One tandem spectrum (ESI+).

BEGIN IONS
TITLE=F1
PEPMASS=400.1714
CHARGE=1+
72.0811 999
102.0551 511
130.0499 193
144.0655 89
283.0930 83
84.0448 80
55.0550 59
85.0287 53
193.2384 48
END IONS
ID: Ion formula probably C17H26N3O8+. RT = 3.2 min.
Peaks:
  55.0550: C4H7+
  72.0811: C4H10N+
  84.0448: C4H6NO+
  85.0287: C4H5O2+
  102.0551: C4H8NO2+
  130.0499: C5H8NO3+
  144.0655: C6H10NO3+
  283.0930: C12H15N2O6+ (loss of C5H11NO2)

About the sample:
Organism: Pseudomonas psychrophila
Mass spectrometer: Q Exactive
Study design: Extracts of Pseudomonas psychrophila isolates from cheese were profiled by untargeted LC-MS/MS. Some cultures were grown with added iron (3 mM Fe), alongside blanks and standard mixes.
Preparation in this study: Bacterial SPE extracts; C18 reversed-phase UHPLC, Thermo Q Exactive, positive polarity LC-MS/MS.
Run details: dose: 3 mM; method: C18 RP, positive, Q Exactive; treatment: 3 mM iron added
Project: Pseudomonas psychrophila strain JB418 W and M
Keywords: bacteria, cheese culture
